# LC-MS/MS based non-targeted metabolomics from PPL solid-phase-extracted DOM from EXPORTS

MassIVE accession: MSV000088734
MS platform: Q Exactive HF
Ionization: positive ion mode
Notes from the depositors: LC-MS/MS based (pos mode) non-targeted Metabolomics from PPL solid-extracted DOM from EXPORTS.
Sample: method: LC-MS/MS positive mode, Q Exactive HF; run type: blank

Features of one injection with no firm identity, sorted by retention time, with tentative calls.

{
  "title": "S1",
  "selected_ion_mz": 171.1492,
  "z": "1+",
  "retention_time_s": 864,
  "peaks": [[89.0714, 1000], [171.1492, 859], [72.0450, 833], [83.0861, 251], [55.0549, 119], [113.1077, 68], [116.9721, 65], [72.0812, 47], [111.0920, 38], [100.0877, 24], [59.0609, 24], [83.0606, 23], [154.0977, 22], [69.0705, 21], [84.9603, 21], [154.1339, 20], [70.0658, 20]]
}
C9H19N2O+; most likely C9H18N2O as [M+H]+. No structure assigned.
Candidates for C9H18N2O [M+H]+, with the chance of each: 3-Cyclohexyl-1,1-dimethylurea, CN(C)C(=O)NC1CCCCC1 0.14; something else 0.86
Assigned peaks: 171.1492: C9H19N2O+ precursor; 113.1077: C6H13N2+ loss of C3H6O; 89.0714: C3H9N2O+ loss of C6H10; 83.0861: C6H11+ loss of C3H8N2O; 72.0812: C4H10N+ loss of C5H9NO; 72.0450: C3H6NO+ loss of C6H13N; 55.0549: C4H7+

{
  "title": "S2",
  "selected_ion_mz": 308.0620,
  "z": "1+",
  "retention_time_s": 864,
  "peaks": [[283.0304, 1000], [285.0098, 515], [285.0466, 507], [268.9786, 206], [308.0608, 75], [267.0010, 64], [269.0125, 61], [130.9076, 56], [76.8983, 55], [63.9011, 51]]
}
Likely metal adduct ion.

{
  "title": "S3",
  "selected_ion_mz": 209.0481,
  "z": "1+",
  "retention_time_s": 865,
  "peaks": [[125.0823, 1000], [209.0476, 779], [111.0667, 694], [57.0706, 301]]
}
Likely inorganic or metal-containing ion. This scan alone may not settle the call.

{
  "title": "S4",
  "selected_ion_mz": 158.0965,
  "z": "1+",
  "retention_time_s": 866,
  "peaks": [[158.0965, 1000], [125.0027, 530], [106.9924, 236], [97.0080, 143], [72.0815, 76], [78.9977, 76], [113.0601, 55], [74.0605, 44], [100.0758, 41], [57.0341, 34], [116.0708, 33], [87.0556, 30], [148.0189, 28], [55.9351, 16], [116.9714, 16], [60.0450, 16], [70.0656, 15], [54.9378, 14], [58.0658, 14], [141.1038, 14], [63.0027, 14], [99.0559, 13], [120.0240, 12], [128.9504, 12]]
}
Unassigned.

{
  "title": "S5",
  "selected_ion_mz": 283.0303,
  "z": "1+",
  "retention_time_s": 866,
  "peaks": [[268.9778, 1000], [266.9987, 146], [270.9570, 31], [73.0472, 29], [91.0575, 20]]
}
Likely inorganic or metal-containing ion.

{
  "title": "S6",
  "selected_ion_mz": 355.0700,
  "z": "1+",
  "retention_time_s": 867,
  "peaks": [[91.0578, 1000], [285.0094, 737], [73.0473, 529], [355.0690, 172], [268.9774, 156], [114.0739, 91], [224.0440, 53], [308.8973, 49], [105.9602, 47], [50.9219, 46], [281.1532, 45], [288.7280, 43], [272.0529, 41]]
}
Likely siloxane background ion.

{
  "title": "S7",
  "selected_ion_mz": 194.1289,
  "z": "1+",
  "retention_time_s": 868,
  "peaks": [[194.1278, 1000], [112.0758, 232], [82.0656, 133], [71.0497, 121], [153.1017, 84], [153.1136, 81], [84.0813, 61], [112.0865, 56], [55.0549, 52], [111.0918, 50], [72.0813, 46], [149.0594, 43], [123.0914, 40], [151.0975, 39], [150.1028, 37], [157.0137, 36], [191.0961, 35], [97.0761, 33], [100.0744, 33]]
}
Ranked ion formulas (unconfirmed): C10H16N3O+, score 0.39.

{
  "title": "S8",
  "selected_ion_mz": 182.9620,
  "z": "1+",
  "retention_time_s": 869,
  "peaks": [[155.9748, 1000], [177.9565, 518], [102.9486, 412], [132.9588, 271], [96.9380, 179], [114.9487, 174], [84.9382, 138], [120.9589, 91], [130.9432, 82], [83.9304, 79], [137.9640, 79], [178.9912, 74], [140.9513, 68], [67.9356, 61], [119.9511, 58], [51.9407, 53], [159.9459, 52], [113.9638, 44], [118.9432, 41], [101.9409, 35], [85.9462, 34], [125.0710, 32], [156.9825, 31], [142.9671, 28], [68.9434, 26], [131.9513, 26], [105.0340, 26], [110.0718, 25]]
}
Likely inorganic or metal-containing ion.
